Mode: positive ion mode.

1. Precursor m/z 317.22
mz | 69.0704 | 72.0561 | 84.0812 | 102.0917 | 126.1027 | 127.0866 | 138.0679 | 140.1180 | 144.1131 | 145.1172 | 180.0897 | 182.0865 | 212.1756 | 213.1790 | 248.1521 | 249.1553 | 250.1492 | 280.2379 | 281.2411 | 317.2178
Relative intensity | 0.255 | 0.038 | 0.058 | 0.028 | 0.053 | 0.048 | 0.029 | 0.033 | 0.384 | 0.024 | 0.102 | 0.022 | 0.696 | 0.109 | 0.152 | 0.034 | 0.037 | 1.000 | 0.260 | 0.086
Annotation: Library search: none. No formula scored well. Fragments with one fitting formula: 144.1131 C6H14N3O+, 126.1027 C6H12N3+, 84.0812 C5H10N+, 69.0704 C5H9+. Eluted at 3.8 min.

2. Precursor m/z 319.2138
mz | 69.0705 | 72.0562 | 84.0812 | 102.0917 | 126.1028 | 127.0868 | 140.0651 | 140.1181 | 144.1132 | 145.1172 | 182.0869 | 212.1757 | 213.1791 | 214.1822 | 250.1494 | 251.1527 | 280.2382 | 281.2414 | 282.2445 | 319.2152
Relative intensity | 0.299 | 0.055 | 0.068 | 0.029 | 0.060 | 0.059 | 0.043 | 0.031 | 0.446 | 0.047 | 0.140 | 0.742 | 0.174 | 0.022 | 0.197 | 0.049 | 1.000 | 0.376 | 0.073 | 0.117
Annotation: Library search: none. No formula scored well. Fragments with one fitting formula: 144.1132 C6H14N3O+, 127.0868 C6H11N2O+, 126.1028 C6H12N3+, 84.0812 C5H10N+, 69.0705 C5H9+. Eluted at 3.8 min.

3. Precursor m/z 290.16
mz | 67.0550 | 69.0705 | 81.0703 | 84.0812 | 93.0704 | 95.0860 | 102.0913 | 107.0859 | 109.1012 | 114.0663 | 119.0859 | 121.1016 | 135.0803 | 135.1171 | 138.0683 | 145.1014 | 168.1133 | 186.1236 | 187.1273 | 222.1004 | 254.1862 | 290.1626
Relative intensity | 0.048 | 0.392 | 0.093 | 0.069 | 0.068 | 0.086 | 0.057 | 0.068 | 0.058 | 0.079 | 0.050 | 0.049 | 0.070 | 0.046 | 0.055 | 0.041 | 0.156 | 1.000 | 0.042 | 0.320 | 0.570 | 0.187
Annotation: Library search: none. No formula scored well. Fragments with one fitting formula: 168.1133 C8H14N3O+, 114.0663 C4H8N3O+, 109.1012 C8H13+, 107.0859 C8H11+, 102.0913 C5H12NO+, 95.0860 C7H11+, 93.0704 C7H9+, 84.0812 C5H10N+, 81.0703 C6H9+, 69.0705 C5H9+. Eluted at 3.8 min.

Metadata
Organism or sample type: Euphorbiaceae
Mass spectrometer: Q-Exactive Plus
Study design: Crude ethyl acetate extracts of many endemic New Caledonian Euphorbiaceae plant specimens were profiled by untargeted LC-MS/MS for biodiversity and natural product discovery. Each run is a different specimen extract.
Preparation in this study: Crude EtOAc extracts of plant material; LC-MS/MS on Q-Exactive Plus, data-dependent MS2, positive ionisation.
Extract: ethyl acetate
Material: plant crude extract
Method: Q-Exactive Plus, ddMS2, positive mode
Setting: New Caledonia
Title: New Caledonian Euphorbiaceae part2
MassIVE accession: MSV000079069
